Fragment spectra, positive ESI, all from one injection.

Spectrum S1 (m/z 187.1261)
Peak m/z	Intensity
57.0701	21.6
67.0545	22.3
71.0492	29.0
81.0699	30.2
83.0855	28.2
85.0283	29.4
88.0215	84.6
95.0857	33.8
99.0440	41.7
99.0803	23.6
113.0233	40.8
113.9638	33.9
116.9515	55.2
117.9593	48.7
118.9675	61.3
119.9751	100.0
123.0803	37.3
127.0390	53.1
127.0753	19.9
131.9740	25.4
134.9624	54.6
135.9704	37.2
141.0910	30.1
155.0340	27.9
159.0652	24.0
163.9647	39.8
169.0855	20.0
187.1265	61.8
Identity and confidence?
Likely inorganic or metal-containing ion. A better scan would help confirm this. (p = 0.78). Observed at 11 s.

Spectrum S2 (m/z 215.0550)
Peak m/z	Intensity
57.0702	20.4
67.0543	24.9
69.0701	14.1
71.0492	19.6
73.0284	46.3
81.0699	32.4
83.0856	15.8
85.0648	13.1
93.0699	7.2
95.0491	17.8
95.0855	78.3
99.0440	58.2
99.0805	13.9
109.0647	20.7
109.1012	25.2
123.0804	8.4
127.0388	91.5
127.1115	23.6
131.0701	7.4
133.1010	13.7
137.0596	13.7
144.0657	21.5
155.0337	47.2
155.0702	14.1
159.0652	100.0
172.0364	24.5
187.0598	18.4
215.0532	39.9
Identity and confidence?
Likely formula C9H10O6 ([M+H]+, ion C9H11O6+). (p = 0.75). Observed at 11 s.
Peak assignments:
- m/z 67.0543 C5H7+
- m/z 69.0701 C5H9+
- m/z 71.0492 C4H7O+
- m/z 73.0284 C3H5O2+
- m/z 81.0699 C6H9+
- m/z 83.0856 C6H11+
- m/z 85.0648 C5H9O+
- m/z 93.0699 C7H9+
- m/z 95.0491 C6H7O+
- m/z 99.0440 C5H7O2+
- m/z 99.0805 C6H11O+
- m/z 109.0647 C7H9O+
- m/z 127.0388 C6H7O3+ (C3H4O3 lost)
- m/z 131.0701 C6H11O3+ (C3O3 lost)
- m/z 137.0596 C8H9O2+ (CH2O4 lost)
- m/z 155.0337 C7H7O4+ (C2H4O2 lost)
- m/z 159.0652 C7H11O4+ (C2O2 lost)
- m/z 172.0364 C7H8O5+•
- m/z 187.0598 C8H11O5+ (CO lost)
- m/z 215.0532 C9H11O6+ precursor

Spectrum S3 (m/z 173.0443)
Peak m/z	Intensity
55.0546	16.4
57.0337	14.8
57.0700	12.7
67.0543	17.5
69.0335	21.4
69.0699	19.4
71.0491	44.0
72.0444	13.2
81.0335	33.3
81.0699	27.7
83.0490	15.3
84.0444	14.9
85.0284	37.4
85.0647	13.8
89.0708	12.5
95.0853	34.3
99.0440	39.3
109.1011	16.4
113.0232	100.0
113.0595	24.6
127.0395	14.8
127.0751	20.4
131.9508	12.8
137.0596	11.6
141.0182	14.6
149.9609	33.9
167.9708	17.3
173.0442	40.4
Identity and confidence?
Best ion formula, uncertain: C7H9O5+. (p = 0.87). Observed at 10 s.
Peak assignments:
- m/z 55.0546 C4H7+
- m/z 57.0337 C3H5O+
- m/z 57.0700 C4H9+
- m/z 67.0543 C5H7+
- m/z 69.0335 C4H5O+
- m/z 71.0491 C4H7O+
- m/z 81.0335 C5H5O+ (C2H4O4 lost)
- m/z 83.0490 C5H7O+ (C2H2O4 lost)
- m/z 85.0284 C4H5O2+ (C3H4O3 lost)
- m/z 85.0647 C5H9O+ (C2O4 lost)
- m/z 99.0440 C5H7O2+ (C2H2O3 lost)
- m/z 113.0232 C5H5O3+ (C2H4O2 lost)
- m/z 127.0395 C6H7O3+ (CH2O2 lost)
- m/z 141.0182 C6H5O4+ (CH4O lost)
- m/z 173.0442 C7H9O5+ precursor

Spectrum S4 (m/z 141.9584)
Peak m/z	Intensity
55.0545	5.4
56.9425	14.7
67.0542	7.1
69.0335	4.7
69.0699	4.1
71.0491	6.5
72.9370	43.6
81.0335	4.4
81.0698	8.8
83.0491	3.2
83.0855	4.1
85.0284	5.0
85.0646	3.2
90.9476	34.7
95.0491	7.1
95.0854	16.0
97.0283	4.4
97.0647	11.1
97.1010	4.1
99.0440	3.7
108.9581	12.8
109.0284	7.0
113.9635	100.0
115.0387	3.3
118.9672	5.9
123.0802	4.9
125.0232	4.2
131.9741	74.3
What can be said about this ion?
Likely inorganic or metal-containing ion. (p = 0.80). Observed at 6 s.

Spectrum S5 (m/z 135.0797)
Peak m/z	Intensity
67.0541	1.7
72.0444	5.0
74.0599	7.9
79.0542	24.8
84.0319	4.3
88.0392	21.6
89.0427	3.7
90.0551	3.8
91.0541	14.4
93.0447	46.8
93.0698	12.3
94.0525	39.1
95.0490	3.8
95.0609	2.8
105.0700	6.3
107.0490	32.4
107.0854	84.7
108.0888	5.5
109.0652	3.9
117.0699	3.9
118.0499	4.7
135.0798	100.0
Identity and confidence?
Losses from the precursor: CO to 107.0854, C2H4 to 107.0490, C2H2O to 93.0698. Fragments with one fitting formula: 107.0854 C8H11+, 107.0490 C7H7O+, 105.0700 C8H9+, 93.0698 C7H9+, 93.0447 C5H5N2+, 91.0541 C7H7+, 79.0542 C6H7+. Often a marker: 91.0541 (benzyl or tropylium); isomers are possible. Formula: undetermined. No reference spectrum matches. Observed at 6 s.

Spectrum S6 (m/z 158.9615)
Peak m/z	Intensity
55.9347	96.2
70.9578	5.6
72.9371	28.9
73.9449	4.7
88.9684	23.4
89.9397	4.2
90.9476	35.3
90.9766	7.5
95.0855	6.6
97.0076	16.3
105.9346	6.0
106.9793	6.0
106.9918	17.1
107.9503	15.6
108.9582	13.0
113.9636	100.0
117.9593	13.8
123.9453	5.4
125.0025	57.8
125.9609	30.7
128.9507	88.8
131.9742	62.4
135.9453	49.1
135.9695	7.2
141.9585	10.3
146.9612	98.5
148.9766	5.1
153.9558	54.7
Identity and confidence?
Likely inorganic or metal-containing ion. (p = 0.80). Observed at 13 s.

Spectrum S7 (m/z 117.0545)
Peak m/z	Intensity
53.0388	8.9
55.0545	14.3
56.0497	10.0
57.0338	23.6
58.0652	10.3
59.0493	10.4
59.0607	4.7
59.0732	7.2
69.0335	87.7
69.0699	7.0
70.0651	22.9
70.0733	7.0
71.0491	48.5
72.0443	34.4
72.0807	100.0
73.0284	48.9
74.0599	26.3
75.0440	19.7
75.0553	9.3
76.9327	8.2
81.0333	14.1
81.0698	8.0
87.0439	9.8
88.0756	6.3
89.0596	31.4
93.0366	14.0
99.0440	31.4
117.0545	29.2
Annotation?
Losses from the precursor: H2O to 99.0440, CO to 89.0596, CH2O2 to 71.0491, C2H4O2 to 57.0338. Fragments with one fitting formula: 99.0440 C5H7O2+, 89.0596 C4H9O2+, 87.0439 C4H7O2+, 75.0553 C2H7N2O+, 75.0440 C3H7O2+, 73.0284 C3H5O2+, 72.0443 C3H6NO+, 71.0491 C4H7O+, 69.0699 C5H9+, 69.0335 C4H5O+, 59.0493 C3H7O+, 57.0338 C3H5O+, 56.0497 C3H6N+, 55.0545 C4H7+, 53.0388 C4H5+. Often a marker: 89.0596 (polyethylene glycol unit); isomers are possible. Formula: undetermined. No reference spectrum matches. Observed at 5 s.

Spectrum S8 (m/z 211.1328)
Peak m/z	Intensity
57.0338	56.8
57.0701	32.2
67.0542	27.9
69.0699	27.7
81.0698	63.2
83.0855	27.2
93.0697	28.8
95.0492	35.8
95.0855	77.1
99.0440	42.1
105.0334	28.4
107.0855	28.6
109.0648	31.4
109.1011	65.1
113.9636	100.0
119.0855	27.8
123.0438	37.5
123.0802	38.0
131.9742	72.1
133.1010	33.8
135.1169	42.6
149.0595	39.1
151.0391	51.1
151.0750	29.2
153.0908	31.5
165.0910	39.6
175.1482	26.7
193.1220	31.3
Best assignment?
Likely formula C12H18O3 ([M+H]+, ion C12H19O3+). (p = 0.98). Observed at 10 s.
Peak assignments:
- m/z 57.0338 C3H5O+
- m/z 57.0701 C4H9+
- m/z 67.0542 C5H7+
- m/z 69.0699 C5H9+
- m/z 81.0698 C6H9+
- m/z 83.0855 C6H11+
- m/z 93.0697 C7H9+
- m/z 95.0492 C6H7O+
- m/z 95.0855 C7H11+
- m/z 99.0440 C5H7O2+
- m/z 105.0334 C7H5O+
- m/z 107.0855 C8H11+
- m/z 109.0648 C7H9O+
- m/z 109.1011 C8H13+
- m/z 119.0855 C9H11+ (C3H8O3 lost)
- m/z 123.0438 C7H7O2+ (C5H12O lost)
- m/z 123.0802 C8H11O+ (C4H8O2 lost)
- m/z 133.1010 C10H13+ (C2H6O3 lost)
- m/z 135.1169 C10H15+ (C2H4O3 lost)
- m/z 149.0595 C9H9O2+ (C3H10O lost)
- m/z 151.0750 C9H11O2+ (C3H8O lost)
- m/z 153.0908 C9H13O2+ (C3H6O lost)
- m/z 165.0910 C10H13O2+ (C2H6O lost)
- m/z 193.1220 C12H17O2+ (H2O lost)

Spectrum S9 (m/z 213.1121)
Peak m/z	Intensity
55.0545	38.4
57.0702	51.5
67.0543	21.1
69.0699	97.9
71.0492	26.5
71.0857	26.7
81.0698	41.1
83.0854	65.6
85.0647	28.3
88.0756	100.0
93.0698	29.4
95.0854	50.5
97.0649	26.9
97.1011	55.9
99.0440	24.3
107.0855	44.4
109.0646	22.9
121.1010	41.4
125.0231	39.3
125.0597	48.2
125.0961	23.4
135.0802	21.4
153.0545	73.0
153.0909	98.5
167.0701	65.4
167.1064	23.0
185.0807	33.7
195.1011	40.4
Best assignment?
Likely formula C11H16O4 ([M+H]+, ion C11H17O4+). (p = 0.93). Observed at 9 s.
Peak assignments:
- m/z 55.0545 C4H7+
- m/z 57.0702 C4H9+
- m/z 67.0543 C5H7+
- m/z 69.0699 C5H9+
- m/z 71.0492 C4H7O+
- m/z 71.0857 C5H11+
- m/z 81.0698 C6H9+
- m/z 83.0854 C6H11+
- m/z 85.0647 C5H9O+
- m/z 93.0698 C7H9+
- m/z 95.0854 C7H11+
- m/z 97.0649 C6H9O+
- m/z 97.1011 C7H13+
- m/z 99.0440 C5H7O2+
- m/z 107.0855 C8H11+
- m/z 109.0646 C7H9O+
- m/z 121.1010 C9H13+ (C2H4O4 lost)
- m/z 125.0231 C6H5O3+ (C5H12O lost)
- m/z 125.0597 C7H9O2+ (C4H8O2 lost)
- m/z 125.0961 C8H13O+ (C3H4O3 lost)
- m/z 135.0802 C9H11O+ (C2H6O3 lost)
- m/z 153.0545 C8H9O3+ (C3H8O lost)
- m/z 153.0909 C9H13O2+ (C2H4O2 lost)
- m/z 167.0701 C9H11O3+ (C2H6O lost)
- m/z 167.1064 C10H15O2+ (CH2O2 lost)
- m/z 185.0807 C9H13O4+ (C2H4 lost)
- m/z 195.1011 C11H15O3+ (H2O lost)

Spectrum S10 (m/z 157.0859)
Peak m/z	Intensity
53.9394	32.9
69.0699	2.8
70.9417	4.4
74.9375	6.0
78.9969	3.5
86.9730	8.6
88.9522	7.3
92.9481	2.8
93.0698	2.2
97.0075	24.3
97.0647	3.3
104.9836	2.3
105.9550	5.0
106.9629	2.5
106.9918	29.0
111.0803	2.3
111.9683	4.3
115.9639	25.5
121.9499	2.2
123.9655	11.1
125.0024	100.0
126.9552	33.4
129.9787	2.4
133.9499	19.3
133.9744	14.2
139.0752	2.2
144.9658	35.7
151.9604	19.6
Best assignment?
Best ion formula, uncertain: C8H13O3+. Much of the strong signal is not assigned to this ion. Observed at 13 s.

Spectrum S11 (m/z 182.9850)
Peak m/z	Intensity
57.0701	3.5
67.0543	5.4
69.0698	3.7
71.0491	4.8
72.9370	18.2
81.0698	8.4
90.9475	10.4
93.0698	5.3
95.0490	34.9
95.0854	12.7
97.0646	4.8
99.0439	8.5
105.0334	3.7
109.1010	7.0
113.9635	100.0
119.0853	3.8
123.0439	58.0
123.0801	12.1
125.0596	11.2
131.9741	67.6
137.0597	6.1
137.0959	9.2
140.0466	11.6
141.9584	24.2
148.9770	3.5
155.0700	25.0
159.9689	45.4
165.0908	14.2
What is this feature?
Probably not a sample metabolite as such: iron adduct ion, FeC5H7N2O2+. (p = 0.88). Observed at 5 s.

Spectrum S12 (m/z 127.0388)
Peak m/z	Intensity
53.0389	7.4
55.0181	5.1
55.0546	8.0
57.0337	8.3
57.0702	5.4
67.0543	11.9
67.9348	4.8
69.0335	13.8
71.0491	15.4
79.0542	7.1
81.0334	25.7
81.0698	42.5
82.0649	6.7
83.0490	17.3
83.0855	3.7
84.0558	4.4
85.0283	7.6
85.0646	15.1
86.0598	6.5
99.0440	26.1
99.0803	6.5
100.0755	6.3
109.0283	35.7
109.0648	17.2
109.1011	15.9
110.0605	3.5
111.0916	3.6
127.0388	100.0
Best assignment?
The ion is C6H7O3+. (p = 0.99). Observed at 4 s.
Peak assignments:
- m/z 53.0389 C4H5+ (C2H2O3 lost)
- m/z 55.0181 C3H3O+ (C3H4O2 lost)
- m/z 55.0546 C4H7+ (C2O3 lost)
- m/z 57.0337 C3H5O+ (C3H2O2 lost)
- m/z 69.0335 C4H5O+ (C2H2O2 lost)
- m/z 71.0491 C4H7O+ (C2O2 lost)
- m/z 81.0334 C5H5O+ (CH2O2 lost)
- m/z 83.0490 C5H7O+ (CO2 lost)
- m/z 85.0283 C4H5O2+ (C2H2O lost)
- m/z 99.0440 C5H7O2+ (CO lost)
- m/z 109.0283 C6H5O2+ (H2O lost)
- m/z 127.0388 C6H7O3+ precursor

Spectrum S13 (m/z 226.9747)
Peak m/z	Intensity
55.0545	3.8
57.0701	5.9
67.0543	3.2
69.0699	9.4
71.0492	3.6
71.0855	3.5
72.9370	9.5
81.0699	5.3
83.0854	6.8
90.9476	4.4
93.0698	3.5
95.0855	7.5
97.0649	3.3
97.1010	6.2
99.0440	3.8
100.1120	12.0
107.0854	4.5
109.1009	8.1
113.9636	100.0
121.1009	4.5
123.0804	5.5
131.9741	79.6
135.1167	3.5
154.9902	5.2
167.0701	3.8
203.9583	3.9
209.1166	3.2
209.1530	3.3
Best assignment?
Probably not a sample metabolite as such: iron adduct ion, FeC6H7N2O4+. (p = 0.68). Observed at 6 s.

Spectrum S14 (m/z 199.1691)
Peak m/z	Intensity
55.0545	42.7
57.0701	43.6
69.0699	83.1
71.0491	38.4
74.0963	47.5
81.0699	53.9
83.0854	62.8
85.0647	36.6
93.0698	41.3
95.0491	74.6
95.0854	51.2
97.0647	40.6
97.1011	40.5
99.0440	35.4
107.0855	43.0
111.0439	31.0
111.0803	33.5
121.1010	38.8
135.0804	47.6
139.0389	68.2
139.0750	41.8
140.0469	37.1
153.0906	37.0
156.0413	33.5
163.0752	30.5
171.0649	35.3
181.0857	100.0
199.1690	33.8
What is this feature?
Likely formula C12H22O2 ([M+H]+, ion C12H23O2+). (p = 0.85). Observed at 6 s.
Peak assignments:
- m/z 55.0545 C4H7+
- m/z 57.0701 C4H9+
- m/z 69.0699 C5H9+
- m/z 71.0491 C4H7O+
- m/z 81.0699 C6H9+
- m/z 83.0854 C6H11+
- m/z 85.0647 C5H9O+
- m/z 93.0698 C7H9+
- m/z 95.0491 C6H7O+
- m/z 95.0854 C7H11+
- m/z 97.0647 C6H9O+
- m/z 97.1011 C7H13+
- m/z 99.0440 C5H7O2+
- m/z 107.0855 C8H11+ (C4H12O2 lost)
- m/z 111.0803 C7H11O+ (C5H12O lost)
- m/z 121.1010 C9H13+ (C3H10O2 lost)
- m/z 199.1690 C12H23O2+ precursor
Candidates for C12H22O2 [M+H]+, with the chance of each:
- 5-Dodecanolide, CCCCCCCC1CCCC(=O)O1 (0.14)
- 3Z-Decenyl acetate, CCCCCCC=CCCOC(C)=O (0.04)
- other (0.82)

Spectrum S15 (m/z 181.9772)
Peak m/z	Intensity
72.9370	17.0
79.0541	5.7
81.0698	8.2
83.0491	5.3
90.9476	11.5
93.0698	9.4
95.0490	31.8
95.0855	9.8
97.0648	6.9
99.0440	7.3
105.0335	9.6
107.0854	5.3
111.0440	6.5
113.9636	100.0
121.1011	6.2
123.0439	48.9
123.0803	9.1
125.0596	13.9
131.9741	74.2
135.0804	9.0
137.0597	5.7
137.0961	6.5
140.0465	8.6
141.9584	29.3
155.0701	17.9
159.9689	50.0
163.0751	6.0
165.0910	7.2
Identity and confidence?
Probably not a sample metabolite as such: iron adduct ion, FeC5H6N2O2+. (p = 0.88). Observed at 9 s.

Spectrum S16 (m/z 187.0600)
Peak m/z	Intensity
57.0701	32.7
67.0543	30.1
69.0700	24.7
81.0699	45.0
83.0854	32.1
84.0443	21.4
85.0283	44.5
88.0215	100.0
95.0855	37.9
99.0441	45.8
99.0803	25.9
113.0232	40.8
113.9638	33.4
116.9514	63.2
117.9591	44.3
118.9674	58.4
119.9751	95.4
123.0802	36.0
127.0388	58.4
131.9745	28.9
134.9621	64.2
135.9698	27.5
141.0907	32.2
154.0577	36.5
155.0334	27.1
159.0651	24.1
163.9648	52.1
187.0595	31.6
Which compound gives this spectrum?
The ion is C8H11O5+. A better scan would help confirm this. Observed at 12 s.

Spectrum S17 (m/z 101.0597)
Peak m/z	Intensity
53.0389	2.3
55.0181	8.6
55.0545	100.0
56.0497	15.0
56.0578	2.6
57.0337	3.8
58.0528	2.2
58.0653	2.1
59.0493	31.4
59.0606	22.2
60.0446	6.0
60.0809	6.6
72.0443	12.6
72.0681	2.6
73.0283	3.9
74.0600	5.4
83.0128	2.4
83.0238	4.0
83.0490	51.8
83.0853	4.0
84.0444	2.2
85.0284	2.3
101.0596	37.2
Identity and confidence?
[M+H]+ of C5H8O2; probably 5-valerolactone, O=C1CCCCO1 or a near isomer. Class: Lactones. (p = 0.73). Observed at 5 s.
Peak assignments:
- m/z 55.0181 C3H3O+ (C2H6O lost)
- m/z 55.0545 C4H7+ (CH2O2 lost)
- m/z 59.0493 C3H7O+ (C2H2O lost)
- m/z 83.0490 C5H7O+ (H2O lost)
- m/z 101.0596 C5H9O2+ precursor
Candidates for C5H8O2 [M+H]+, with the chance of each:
- 5-valerolactone, O=C1CCCCO1 (0.24)
- Gamma-Valerolactone, CC1CCC(=O)O1 (0.04)
- other (0.72)

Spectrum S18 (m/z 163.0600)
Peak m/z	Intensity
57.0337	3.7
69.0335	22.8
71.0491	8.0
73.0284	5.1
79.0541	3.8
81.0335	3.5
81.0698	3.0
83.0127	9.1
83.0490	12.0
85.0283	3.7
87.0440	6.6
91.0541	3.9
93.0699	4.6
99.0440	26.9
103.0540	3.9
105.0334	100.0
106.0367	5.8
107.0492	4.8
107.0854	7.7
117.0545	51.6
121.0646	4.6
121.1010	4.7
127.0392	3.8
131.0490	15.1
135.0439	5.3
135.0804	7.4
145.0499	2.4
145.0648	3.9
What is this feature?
The ion is C6H11O5+. Observed at 8 s.

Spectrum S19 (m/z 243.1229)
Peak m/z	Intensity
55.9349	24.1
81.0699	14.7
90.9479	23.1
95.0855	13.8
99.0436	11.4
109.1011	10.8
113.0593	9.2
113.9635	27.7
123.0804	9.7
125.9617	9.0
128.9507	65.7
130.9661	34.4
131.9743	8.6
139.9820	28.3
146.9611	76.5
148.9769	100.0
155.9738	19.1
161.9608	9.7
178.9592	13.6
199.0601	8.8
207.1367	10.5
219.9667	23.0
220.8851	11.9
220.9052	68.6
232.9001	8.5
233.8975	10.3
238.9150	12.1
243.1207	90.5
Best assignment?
Losses from the precursor: C6H10O5 to 81.0699. Fragments with one fitting formula: 123.0804 C8H11O+, 113.0593 C6H9O2+, 109.1011 C8H13+, 99.0436 C5H7O2+, 95.0855 C7H11+, 81.0699 C6H9+. Formula: undetermined. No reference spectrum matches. Observed at 13 s.

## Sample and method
Source given for the study: built environment
Acquired on: Q Exactive
Preparation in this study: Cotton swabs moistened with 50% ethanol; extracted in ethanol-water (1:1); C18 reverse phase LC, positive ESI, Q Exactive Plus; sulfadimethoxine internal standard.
Extract: 50% ethanol
Surface location: counter top
Method: C18 positive ESI Q Exactive Plus
Material: wood surface swab
Setting: office building
Dataset: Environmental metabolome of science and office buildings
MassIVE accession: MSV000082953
